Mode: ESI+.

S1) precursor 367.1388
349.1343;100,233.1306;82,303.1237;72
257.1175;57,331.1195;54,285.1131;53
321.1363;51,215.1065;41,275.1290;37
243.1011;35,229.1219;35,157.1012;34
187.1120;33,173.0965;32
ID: Likely formula C18H22O8 ([M+H]+, ion C18H23O8+). Elutes at 234 s.
Fragment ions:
- 157.1012 C12H13+
- 173.0965 C12H13O+
- 187.1120 C13H15O+
- 215.1065 C14H15O2+
- 229.1219 C15H17O2+
- 243.1011 C15H15O3+
- 257.1175 C16H17O3+
- 275.1290 C16H19O4+ loss of C2H4O4
- 285.1131 C17H17O4+ loss of CH6O4
- 303.1237 C17H19O5+ loss of CH2O2 + H2O

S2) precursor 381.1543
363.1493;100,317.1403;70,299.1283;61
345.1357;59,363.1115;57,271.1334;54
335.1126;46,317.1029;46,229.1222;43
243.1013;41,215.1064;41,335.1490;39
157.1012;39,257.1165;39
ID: Mass differences fit CH2O2 to 335.1490, C2H6O to 335.1126. Low-mass fragments fit 157.1012 C12H13+. Elutes at 235 s.

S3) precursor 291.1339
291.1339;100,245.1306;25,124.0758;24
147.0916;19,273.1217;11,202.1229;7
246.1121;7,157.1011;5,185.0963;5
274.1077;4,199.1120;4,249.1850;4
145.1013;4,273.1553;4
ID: Likely formula C15H18N2O4 ([M+H]+, ion C15H19N2O4+). Elutes at 236 s.
Fragment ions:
- 124.0758 C7H10NO+
- 145.1013 C11H13+
- 147.0916 C9H11N2+
- 157.1011 C12H13+
- 185.0963 C13H13O+
- 199.1120 C14H15O+ loss of CH4N2O3
- 202.1229 C13H16NO+ loss of C2H3NO3
- 246.1121 C14H16NO3+ loss of CH3NO
- 274.1077 C15H16NO4+ loss of NH3
- 291.1339 C15H19N2O4+ precursor

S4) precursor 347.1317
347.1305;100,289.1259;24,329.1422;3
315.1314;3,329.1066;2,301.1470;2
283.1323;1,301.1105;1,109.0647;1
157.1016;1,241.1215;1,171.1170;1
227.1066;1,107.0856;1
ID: Likely metal adduct ion. Elutes at 233 s.

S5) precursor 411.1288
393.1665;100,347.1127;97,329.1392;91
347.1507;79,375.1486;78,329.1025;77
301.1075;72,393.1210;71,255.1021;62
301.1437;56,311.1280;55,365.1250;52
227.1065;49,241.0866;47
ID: Ion formula probably C19H23O10+. This scan alone may not settle the call. Elutes at 234 s.
Fragment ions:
- 227.1065 C15H15O2+
- 241.0866 C15H13O3+
- 255.1021 C16H15O3+
- 301.1075 C17H17O5+
- 329.1025 C18H17O6+ loss of CH6O4
- 347.1127 C18H19O7+ loss of CH2O2 + H2O

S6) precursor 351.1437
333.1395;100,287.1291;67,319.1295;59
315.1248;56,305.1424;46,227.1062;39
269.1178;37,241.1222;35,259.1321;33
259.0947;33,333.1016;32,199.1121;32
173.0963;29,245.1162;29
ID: Not annotated. Elutes at 234 s.

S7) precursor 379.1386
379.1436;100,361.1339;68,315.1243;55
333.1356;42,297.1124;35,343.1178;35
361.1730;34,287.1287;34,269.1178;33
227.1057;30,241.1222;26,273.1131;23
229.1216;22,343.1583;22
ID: Ion formula C19H23O8+; adduct and structure open. Elutes at 235 s.
Fragment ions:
- 229.1216 C15H17O2+
- 241.1222 C16H17O2+
- 269.1178 C17H17O3+
- 273.1131 C16H17O4+
- 287.1287 C17H19O4+ loss of C2H4O4
- 297.1124 C18H17O4+ loss of CH6O4
- 343.1178 C19H19O6+ loss of 2 H2O

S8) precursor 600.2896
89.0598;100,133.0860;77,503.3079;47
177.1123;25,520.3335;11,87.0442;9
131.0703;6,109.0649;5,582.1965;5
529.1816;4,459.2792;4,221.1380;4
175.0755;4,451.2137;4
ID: [M+NH4]+ of C22H46O15S; best candidate, uncertain: O=S(=O)(O)OCCOCCOCCOCCOCCOCCOCCOCCOCCOCCOCCO. Elutes at 236 s.
Chance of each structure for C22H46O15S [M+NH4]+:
- O=S(=O)(O)OCCOCCOCCOCCOCCOCCOCCOCCOCCOCCOCCO (0.66)
- not listed (0.34)
Fragment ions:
- 87.0442 C4H7O2+
- 89.0598 C4H9O2+
- 109.0649 C7H9O+
- 131.0703 C6H11O3+
- 133.0860 C6H13O3+
- 177.1123 C8H17O4+
- 459.2792 C20H43O11+
- 503.3079 C22H47O12+ loss of H3NO3S

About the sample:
Source given for the study: environmental samples
Instrument: Q Exactive
Study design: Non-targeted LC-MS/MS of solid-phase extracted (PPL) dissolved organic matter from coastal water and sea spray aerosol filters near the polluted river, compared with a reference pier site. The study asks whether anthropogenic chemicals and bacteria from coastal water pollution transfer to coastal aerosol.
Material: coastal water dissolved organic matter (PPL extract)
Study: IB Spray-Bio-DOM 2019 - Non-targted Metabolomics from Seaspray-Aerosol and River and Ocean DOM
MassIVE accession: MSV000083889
